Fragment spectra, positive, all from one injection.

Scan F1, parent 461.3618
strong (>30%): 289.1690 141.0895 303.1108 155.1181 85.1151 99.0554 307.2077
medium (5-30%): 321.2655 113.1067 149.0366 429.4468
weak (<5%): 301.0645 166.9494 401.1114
Tentative composition C29H49O4+. A better scan would help confirm this. Much of the strong signal is not assigned to this ion. RT 16.3 min.

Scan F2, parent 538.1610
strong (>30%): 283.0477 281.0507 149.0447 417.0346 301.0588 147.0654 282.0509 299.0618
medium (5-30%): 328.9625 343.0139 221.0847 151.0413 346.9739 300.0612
Fragments with one fitting formula: 149.0447 C5H9O5+, 147.0654 C6H11O4+. RT 18.5 min.

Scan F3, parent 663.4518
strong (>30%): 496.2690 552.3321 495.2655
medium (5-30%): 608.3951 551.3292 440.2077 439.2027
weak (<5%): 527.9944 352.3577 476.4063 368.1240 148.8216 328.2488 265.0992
Likely Tris(2,4-di-tert-butylphenyl)phosphate, CC(C)(C)c1ccc(OP(=O)(Oc2ccc(C(C)(C)C)cc2C(C)(C)C)Oc2ccc(C(C)(C)C)cc2C(C)(C)C)c(C(C)(C)C)c1 (C42H63O4P, [M+H]+). RT 21.3 min.

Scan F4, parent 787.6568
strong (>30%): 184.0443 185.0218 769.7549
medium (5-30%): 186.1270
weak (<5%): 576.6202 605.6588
A weak lead: SM 40:2;O2, C45H89N2O6P, [M+H]+. What was isolated is the M+2 isotope of that ion. RT 21.8 min.

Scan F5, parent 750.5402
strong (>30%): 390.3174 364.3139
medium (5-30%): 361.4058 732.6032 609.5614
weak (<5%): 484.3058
Tentative composition C43H77NO7P+. A better scan would help confirm this. RT 20.0 min.

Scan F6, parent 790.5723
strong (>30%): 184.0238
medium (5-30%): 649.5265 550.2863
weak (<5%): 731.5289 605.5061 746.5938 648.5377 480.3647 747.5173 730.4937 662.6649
Tentative composition C46H81NO7P+. RT 19.1 min.

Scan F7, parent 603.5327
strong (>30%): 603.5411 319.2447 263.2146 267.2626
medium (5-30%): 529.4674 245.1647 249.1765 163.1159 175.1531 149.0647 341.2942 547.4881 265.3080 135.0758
Unassigned. RT 17.2 min.

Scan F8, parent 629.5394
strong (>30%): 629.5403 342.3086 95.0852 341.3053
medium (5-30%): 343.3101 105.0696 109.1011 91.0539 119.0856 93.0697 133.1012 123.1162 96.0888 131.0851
Tentative composition C41H71O4+. Likely class: Glycerolipids. What was isolated is the M+2 isotope of that ion. RT 16.9 min.

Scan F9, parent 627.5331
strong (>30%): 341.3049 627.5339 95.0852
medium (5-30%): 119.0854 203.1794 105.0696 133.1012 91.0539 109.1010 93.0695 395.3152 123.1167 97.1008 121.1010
Tentative composition C41H71O4+. RT 17.0 min.
Peak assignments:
  91.0539 C7H7+
  93.0695 C7H9+
  95.0852 C7H11+
  97.1008 C7H13+
  105.0696 C8H9+
  109.1010 C8H13+
  119.0854 C9H11+
  121.1010 C9H13+
  123.1167 C9H15+
  133.1012 C10H13+
  203.1794 C15H23+
  341.3049 C21H41O3+
  395.3152 C24H43O4+
  627.5339 C41H71O4+ precursor

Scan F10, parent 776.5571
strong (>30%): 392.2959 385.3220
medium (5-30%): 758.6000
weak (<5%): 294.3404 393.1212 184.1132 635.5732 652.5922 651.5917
Tentative composition C45H79NO7P+. Likely class: Glycerophospholipids. RT 21.3 min.
Peak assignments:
  392.2959 C27H38NO+

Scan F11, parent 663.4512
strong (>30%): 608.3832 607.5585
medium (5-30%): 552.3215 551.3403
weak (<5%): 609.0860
The ion is C42H64O4P+. A better scan would help confirm this. Much of the strong signal is not assigned to this ion. RT 21.0 min.

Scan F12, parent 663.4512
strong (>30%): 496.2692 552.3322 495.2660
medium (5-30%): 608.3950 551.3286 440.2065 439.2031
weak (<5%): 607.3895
Likely Tris(2,4-di-tert-butylphenyl)phosphate, CC(C)(C)c1ccc(OP(=O)(Oc2ccc(C(C)(C)C)cc2C(C)(C)C)Oc2ccc(C(C)(C)C)cc2C(C)(C)C)c(C(C)(C)C)c1 (C42H63O4P, [M+H]+). RT 21.0 min.

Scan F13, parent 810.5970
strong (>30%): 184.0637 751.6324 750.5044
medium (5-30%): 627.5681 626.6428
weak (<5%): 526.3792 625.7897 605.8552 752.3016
Tentative composition C46H85NO8P+. RT 20.6 min.

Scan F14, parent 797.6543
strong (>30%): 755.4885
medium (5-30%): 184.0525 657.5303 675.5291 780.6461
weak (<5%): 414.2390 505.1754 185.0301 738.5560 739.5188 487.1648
The ion is C46H90N2O6P+. A better scan would help confirm this. Much of the strong signal is not assigned to this ion. RT 21.3 min.

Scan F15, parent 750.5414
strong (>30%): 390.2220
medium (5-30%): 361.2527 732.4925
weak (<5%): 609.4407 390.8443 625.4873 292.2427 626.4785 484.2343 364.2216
Tentative composition C43H77NO7P+. RT 20.4 min.

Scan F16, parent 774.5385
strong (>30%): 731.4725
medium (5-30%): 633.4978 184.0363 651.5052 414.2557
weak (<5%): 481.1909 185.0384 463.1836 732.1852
Tentative composition C43H78NNaO7P+. A better scan would help confirm this. Much of the strong signal is not assigned to this ion. RT 21.7 min.

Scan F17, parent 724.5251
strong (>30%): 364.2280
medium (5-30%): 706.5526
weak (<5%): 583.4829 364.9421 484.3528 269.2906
Tentative composition C41H75NO7P+. Likely class: Glycerophospholipids. RT 19.9 min.
Peak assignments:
  364.2280 C24H30NO2+

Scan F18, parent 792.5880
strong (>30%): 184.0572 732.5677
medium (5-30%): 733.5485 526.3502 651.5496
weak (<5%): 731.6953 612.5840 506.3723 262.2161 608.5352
Tentative composition C46H83NO7P+. RT 19.9 min.

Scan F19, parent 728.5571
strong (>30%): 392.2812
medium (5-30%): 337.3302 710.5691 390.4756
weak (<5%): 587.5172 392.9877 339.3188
Tentative composition C41H79NO7P+. A better scan would help confirm this. RT 21.9 min.

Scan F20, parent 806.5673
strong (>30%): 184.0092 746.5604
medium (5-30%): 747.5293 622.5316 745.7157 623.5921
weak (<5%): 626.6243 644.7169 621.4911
Tentative composition C46H81NO8P+. A better scan would help confirm this. RT 17.9 min.

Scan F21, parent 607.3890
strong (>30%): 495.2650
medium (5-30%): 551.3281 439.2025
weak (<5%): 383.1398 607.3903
Likely formula C38H55O4P ([M+H]+, ion C38H56O4P+). Likely class: Organic phosphoric acids and derivatives. RT 21.0 min.
Peak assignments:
  439.2025 C26H32O4P+ (loss of C12H24)
  495.2650 C30H40O4P+ (loss of C8H16)
  551.3281 C34H48O4P+ (loss of C4H8)
  607.3903 C38H56O4P+ precursor
Chance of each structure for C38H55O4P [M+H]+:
  CC(C)(C)c1ccc(OP(=O)(Oc2ccc(C(C)(C)C)cc2C(C)(C)C)Oc2ccc(C(C)(C)C)cc2C(C)(C)C)cc1 (in silico) (0.16)
  (2-tert-butylphenyl) bis(2,4-ditert-butylphenyl) phosphate, CC(C)(C)c1ccc(OP(=O)(Oc2ccccc2C(C)(C)C)Oc2ccc(C(C)(C)C)cc2C(C)(C)C)c(C(C)(C)C)c1 (0.04)
  none of these (0.80)

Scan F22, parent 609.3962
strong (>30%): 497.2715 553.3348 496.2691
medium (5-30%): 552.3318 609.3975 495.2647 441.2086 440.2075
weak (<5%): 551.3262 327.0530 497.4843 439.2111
Tentative composition C38H56O4P+. What was isolated is the M+2 isotope of that ion. RT 21.0 min.

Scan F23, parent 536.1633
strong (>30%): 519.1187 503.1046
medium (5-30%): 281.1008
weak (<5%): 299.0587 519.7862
Reads as siloxane background ion. A better scan would help confirm this. RT 18.5 min.

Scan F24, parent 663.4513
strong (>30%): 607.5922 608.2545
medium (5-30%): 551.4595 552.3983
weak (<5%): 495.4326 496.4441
The ion is C42H64O4P+. A better scan would help confirm this. Much of the strong signal is not assigned to this ion. RT 20.9 min.

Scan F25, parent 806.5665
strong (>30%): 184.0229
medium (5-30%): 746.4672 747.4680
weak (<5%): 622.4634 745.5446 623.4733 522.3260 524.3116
Likely formula C46H80NO8P ([M+H]+, ion C46H81NO8P+). A better scan would help confirm this. RT 17.3 min.
Peak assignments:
  184.0229 C7H6NO5+

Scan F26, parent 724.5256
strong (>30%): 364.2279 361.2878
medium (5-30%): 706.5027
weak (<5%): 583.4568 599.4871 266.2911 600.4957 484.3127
Tentative composition C41H75NO7P+. RT 20.1 min.
Peak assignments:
  361.2878 C27H37+
  364.2279 C24H30NO2+

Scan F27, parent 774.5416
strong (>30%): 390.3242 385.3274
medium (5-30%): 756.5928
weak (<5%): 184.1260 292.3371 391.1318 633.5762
The ion is C45H77NO7P+. Likely class: Glycerophospholipids. A better scan would help confirm this. RT 19.6 min.

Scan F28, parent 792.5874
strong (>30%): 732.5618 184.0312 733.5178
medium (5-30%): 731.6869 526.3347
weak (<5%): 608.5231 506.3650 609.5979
Tentative composition C46H83NO7P+. A better scan would help confirm this. RT 19.7 min.
Peak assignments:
  733.5178 C43H74O7P+ (loss of C3H9N)

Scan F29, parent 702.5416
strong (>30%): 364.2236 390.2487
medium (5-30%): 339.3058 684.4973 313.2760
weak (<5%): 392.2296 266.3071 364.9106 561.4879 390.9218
Likely formula C39H76NO7P ([M+H]+, ion C39H77NO7P+). Likely class: Glycerophospholipids. A better scan would help confirm this. RT 21.6 min.
Peak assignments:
  364.2236 C17H35NO5P+

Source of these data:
Sample origin: Homo sapiens
Material: plasma
Method: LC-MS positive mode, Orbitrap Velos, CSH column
Extract: modified Folch chloroform/methanol
Project: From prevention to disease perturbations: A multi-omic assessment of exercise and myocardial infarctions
